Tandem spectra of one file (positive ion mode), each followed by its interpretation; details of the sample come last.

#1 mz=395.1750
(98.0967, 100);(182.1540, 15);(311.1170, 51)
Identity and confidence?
Small ions: 98.0967 C6H12N+. RT = 5.1 min

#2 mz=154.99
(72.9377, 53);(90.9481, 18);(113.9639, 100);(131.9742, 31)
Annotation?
Reads as inorganic or metal-containing ion. RT = 5.3 min

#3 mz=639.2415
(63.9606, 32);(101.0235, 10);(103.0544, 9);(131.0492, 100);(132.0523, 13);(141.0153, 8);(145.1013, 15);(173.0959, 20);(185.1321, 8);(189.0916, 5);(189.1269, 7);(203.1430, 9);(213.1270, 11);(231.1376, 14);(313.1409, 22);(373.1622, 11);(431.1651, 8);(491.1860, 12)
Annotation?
Small ions: 103.0544 C8H7+, 101.0235 C4H5O3+. RT = 5.2 min

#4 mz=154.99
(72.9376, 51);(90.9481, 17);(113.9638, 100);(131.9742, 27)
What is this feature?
Reads as inorganic or metal-containing ion. RT = 5.2 min

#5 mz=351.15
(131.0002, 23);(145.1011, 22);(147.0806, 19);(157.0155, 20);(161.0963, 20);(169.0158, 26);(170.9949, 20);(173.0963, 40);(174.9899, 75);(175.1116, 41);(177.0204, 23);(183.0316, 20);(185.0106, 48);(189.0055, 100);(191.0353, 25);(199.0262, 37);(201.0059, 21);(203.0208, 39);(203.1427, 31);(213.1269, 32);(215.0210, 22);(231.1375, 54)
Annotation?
Probably not a sample metabolite as such: calcium adduct ion, CaC12H29N3O4S+. RT = 5.3 min

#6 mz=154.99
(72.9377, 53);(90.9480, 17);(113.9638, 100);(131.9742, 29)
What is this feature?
Reads as inorganic or metal-containing ion. RT = 5.1 min

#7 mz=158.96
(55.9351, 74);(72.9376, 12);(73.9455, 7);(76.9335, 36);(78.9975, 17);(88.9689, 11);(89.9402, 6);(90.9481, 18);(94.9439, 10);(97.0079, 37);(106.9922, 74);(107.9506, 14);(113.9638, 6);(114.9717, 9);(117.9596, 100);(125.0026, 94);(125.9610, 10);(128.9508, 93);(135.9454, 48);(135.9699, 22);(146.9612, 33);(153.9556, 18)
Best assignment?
Probably not a sample metabolite as such: calcium adduct ion, CaC4H2NO2Na+. RT = 5.1 min

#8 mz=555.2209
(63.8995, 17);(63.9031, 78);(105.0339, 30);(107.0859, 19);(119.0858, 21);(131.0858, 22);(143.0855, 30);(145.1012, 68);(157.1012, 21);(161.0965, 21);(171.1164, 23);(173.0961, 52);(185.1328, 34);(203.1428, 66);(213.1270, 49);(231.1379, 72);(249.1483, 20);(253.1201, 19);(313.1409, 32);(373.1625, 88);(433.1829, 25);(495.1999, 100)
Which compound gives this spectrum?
Small ions: 171.1164 C13H15+, 157.1012 C12H13+, 143.0855 C11H11+, 131.0858 C10H11+, 119.0858 C9H11+, 107.0859 C8H11+. RT = 5.3 min

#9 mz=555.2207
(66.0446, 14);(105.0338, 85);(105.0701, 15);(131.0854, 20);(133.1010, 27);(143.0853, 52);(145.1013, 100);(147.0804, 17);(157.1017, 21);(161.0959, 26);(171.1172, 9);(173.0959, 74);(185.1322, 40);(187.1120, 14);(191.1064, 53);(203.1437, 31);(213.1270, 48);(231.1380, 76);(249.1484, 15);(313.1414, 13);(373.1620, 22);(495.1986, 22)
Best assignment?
Small ions: 171.1172 C13H15+, 157.1017 C12H13+, 143.0853 C11H11+, 131.0854 C10H11+, 105.0701 C8H9+. RT = 5.2 min

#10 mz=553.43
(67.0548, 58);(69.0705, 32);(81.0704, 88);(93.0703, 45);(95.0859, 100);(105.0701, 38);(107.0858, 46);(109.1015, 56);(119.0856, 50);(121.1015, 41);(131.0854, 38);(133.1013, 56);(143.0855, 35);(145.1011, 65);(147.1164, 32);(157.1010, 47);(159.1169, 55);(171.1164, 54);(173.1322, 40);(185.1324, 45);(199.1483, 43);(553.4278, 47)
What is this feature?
Small ions: 173.1322 C13H17+, 171.1164 C13H15+, 157.1010 C12H13+, 143.0855 C11H11+, 131.0854 C10H11+, 119.0856 C9H11+, 109.1015 C8H13+, 107.0858 C8H11+, 105.0701 C8H9+, 95.0859 C7H11+, 93.0703 C7H9+, 81.0704 C6H9+, 69.0705 C5H9+, 67.0548 C5H7+. RT = 5.3 min

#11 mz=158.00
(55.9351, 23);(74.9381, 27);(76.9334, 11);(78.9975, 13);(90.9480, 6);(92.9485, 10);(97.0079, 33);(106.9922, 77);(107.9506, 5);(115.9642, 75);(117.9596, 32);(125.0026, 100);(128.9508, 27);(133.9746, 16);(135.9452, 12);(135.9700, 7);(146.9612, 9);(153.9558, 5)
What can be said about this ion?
Reads as inorganic or metal-containing ion. This scan alone may not settle the call. RT = 5.2 min

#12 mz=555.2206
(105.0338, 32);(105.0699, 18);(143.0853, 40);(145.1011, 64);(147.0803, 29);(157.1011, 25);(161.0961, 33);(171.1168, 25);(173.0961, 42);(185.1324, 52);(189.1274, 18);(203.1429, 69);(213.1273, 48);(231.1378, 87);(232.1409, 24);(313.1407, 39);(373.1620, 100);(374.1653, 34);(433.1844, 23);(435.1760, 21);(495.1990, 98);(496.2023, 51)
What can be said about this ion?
Small ions: 171.1168 C13H15+, 157.1011 C12H13+, 143.0853 C11H11+, 105.0699 C8H9+. RT = 5.3 min

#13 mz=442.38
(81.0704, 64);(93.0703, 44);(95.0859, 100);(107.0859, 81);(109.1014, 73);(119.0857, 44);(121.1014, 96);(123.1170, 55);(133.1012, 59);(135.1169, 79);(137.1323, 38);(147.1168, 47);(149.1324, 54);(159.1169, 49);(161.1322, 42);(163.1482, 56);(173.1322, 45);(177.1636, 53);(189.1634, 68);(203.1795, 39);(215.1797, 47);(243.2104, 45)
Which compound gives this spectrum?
Small ions: 173.1322 C13H17+, 163.1482 C12H19+, 161.1322 C12H17+, 149.1324 C11H17+, 137.1323 C10H17+, 119.0857 C9H11+, 109.1014 C8H13+, 107.0859 C8H11+, 95.0859 C7H11+, 93.0703 C7H9+, 81.0704 C6H9+. RT = 5.2 min

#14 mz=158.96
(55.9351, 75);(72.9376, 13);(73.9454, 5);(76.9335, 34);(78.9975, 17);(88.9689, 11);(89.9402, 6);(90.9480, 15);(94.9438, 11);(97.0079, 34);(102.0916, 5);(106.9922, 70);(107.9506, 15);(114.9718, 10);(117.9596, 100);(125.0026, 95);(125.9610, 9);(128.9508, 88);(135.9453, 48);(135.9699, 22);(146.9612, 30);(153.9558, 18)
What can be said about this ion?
Probably not a sample metabolite as such: calcium adduct ion, CaC4H2NO2Na+. RT = 5.1 min

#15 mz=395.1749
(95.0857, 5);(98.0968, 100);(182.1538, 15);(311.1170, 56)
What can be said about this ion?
Small ions: 98.0968 C6H12N+. RT = 5.3 min

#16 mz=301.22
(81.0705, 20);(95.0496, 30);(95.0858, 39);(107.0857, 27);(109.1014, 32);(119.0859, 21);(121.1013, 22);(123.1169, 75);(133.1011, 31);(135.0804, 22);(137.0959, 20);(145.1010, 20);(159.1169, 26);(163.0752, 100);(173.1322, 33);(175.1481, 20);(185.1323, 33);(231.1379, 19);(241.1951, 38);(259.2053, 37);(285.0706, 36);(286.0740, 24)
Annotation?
Small ions: 109.1014 C8H13+, 95.0858 C7H11+, 95.0496 C6H7O+, 81.0705 C6H9+. RT = 5.2 min

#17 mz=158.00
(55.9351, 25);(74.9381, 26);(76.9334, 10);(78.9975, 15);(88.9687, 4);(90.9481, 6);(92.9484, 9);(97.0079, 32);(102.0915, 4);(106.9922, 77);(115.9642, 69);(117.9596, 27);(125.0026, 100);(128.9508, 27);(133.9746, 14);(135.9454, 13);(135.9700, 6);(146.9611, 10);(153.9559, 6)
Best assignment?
Reads as inorganic or metal-containing ion. This scan alone may not settle the call. RT = 5.1 min

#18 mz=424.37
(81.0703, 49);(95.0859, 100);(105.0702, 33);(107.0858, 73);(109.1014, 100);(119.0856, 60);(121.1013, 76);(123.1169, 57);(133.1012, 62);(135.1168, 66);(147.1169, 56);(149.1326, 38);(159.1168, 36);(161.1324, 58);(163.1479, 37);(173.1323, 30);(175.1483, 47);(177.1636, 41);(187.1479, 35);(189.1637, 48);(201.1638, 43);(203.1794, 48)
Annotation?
Small ions: 173.1323 C13H17+, 163.1479 C12H19+, 161.1324 C12H17+, 149.1326 C11H17+, 119.0856 C9H11+, 109.1014 C8H13+, 107.0858 C8H11+, 105.0702 C8H9+, 95.0859 C7H11+, 81.0703 C6H9+. RT = 5.2 min

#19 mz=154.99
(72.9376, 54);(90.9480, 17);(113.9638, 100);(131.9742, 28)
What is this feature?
Reads as inorganic or metal-containing ion. RT = 5.2 min

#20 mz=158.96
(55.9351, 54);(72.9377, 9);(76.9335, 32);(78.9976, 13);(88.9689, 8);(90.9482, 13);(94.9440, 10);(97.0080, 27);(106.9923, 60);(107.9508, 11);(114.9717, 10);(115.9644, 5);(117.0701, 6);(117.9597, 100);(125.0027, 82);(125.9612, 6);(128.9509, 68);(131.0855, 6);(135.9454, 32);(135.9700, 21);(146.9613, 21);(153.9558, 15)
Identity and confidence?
Probably not a sample metabolite as such: calcium adduct ion, CaC4H2NO2Na+. RT = 5.3 min

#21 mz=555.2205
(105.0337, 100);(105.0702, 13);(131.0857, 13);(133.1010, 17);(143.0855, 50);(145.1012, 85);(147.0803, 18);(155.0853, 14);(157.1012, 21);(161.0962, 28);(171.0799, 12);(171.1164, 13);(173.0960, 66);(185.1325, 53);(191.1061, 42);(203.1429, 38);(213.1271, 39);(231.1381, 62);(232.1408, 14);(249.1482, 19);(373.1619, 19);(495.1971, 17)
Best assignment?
Small ions: 171.1164 C13H15+, 157.1012 C12H13+, 155.0853 C12H11+, 143.0855 C11H11+, 131.0857 C10H11+, 105.0702 C8H9+. RT = 5.2 min

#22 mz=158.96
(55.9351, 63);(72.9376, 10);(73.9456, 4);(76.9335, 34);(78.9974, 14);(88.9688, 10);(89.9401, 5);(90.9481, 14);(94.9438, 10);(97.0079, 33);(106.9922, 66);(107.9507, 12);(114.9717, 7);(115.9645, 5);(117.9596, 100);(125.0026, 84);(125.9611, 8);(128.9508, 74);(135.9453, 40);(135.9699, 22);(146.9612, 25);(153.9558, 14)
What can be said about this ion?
Probably not a sample metabolite as such: calcium adduct ion, CaC4H2NO2Na+. RT = 5.2 min

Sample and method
Organism or sample type: Euphorbiaceae
MS platform: Q-Exactive Plus
Preparation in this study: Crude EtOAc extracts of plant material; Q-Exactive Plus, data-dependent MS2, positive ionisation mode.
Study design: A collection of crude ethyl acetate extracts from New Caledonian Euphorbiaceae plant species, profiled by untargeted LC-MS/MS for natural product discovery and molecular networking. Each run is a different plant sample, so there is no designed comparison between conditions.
Setting: New Caledonia
Material: plant crude extract
Extract: ethyl acetate
Method: Q-Exactive Plus, ddMS2, positive mode
Project: New Caledonian Euphorbiaceae part1
